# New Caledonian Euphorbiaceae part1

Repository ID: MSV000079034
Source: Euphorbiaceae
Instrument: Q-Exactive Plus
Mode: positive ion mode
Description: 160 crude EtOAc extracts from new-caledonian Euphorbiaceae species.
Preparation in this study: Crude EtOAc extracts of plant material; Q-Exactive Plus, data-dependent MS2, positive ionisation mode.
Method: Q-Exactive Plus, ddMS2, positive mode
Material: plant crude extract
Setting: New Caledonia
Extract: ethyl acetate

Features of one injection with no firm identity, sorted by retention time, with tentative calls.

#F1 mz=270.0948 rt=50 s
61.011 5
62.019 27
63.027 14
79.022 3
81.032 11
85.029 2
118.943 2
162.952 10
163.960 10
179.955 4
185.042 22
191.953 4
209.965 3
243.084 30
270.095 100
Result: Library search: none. Formula: undetermined.

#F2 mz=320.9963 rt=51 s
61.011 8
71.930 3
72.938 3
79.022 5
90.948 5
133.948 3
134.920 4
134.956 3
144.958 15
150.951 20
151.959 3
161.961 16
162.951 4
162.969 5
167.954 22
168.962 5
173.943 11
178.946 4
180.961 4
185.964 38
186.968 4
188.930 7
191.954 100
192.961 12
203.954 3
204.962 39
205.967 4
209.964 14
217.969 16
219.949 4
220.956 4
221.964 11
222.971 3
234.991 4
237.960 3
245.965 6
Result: Reads as inorganic or metal-containing ion. (p = 0.80)

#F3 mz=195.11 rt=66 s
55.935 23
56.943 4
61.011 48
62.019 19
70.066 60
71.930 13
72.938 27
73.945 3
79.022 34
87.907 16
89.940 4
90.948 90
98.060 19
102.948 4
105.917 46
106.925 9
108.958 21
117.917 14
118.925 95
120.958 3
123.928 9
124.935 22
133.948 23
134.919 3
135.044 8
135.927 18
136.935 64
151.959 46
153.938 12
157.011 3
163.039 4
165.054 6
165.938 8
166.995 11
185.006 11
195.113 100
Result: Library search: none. Formula: undetermined. Fragments with one fitting formula: 98.060 C5H8NO+, 70.066 C4H8N+. Often a marker: 70.066 (proline immonium); isomers are possible.

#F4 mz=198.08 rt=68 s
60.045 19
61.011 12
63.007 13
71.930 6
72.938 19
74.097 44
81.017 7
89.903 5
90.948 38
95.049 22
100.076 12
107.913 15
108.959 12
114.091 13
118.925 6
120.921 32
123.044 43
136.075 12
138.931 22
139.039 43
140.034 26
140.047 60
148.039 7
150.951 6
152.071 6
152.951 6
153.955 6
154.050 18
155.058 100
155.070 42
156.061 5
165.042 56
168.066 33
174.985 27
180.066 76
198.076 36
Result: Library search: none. Formula: undetermined. Fragments with one fitting formula: 74.097 C4H12N+, 60.045 C2H6NO+.

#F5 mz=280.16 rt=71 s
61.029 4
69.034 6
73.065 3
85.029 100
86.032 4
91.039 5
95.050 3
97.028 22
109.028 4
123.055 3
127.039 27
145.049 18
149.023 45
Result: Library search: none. Formula: undetermined. Fragments with one fitting formula: 91.039 C3H7O3+, 69.034 C4H5O+.

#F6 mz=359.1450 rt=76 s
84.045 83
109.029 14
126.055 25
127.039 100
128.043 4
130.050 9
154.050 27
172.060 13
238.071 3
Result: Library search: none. Formula: undetermined. Fragments with one fitting formula: 130.050 C5H8NO3+, 127.039 C6H7O3+, 126.055 C6H8NO2+, 109.029 C6H5O2+, 84.045 C4H6NO+. Often a marker: 84.045 (glutamate or glutamine fragment); isomers are possible.

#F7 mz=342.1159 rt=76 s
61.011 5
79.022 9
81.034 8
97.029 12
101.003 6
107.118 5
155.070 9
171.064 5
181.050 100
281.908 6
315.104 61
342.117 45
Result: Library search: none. Formula: undetermined. Fragments with one fitting formula: 97.029 C5H5O2+, 81.034 C5H5O+.

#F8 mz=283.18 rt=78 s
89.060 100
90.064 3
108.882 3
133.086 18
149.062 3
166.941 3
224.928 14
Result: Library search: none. Formula: undetermined. Fragments with one fitting formula: 89.060 C4H9O2+. Often a marker: 89.060 (polyethylene glycol unit); isomers are possible.

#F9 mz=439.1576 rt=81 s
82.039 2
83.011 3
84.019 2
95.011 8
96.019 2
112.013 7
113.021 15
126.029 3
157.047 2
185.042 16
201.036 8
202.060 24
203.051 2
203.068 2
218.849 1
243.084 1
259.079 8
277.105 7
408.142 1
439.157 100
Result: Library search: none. Formula: undetermined. Fragments with one fitting formula: 96.019 C3H2N3O+.

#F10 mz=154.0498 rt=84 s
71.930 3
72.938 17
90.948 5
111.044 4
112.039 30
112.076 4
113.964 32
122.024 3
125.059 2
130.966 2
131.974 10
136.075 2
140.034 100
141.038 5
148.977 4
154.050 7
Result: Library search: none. Formula: undetermined. Fragments with one fitting formula: 140.034 C6H6NO3+, 112.039 C5H6NO2+.

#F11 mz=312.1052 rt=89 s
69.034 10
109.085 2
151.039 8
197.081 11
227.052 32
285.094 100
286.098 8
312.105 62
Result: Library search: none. Formula: undetermined. Fragments with one fitting formula: 69.034 C4H5O+.

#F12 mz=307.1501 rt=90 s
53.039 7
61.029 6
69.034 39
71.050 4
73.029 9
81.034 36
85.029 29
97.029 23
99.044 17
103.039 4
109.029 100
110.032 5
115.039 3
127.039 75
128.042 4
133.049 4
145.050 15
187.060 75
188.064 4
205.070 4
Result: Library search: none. Formula: undetermined. Fragments with one fitting formula: 127.039 C6H7O3+, 109.029 C6H5O2+, 99.044 C5H7O2+, 97.029 C5H5O2+, 85.029 C4H5O2+, 81.034 C5H5O+, 73.029 C3H5O2+, 69.034 C4H5O+, 61.029 C2H5O2+, 53.039 C4H5+.

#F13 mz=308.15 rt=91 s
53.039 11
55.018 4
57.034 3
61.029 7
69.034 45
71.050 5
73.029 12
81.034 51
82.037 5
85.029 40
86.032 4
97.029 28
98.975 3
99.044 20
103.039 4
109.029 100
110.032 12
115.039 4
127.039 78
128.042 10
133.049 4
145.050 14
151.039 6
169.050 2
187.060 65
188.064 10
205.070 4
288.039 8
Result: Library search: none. Formula: undetermined. Fragments with one fitting formula: 127.039 C6H7O3+, 109.029 C6H5O2+, 99.044 C5H7O2+, 97.029 C5H5O2+, 85.029 C4H5O2+, 81.034 C5H5O+, 73.029 C3H5O2+, 69.034 C4H5O+, 61.029 C2H5O2+, 53.039 C4H5+.

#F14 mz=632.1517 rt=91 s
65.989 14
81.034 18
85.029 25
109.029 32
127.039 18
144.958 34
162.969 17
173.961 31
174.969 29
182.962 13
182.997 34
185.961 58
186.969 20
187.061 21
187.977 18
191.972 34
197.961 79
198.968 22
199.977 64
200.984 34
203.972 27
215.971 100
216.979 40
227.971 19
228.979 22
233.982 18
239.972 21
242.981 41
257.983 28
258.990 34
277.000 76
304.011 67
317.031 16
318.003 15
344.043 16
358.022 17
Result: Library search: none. Formula: undetermined. Fragments with one fitting formula: 127.039 C6H7O3+, 109.029 C6H5O2+, 85.029 C4H5O2+, 81.034 C5H5O+.

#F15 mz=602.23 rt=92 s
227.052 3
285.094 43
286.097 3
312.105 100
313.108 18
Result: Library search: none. Formula: undetermined.

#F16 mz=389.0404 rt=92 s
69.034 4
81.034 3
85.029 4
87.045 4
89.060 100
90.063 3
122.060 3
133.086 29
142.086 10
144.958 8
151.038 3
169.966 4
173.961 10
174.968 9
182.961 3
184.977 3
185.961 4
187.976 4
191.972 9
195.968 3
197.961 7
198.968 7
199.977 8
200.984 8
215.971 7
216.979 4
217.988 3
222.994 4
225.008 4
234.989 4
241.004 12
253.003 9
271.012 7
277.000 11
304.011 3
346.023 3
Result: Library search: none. Formula: undetermined. Fragments with one fitting formula: 142.086 C7H12NO2+, 89.060 C4H9O2+. Often a marker: 89.060 (polyethylene glycol unit); isomers are possible.
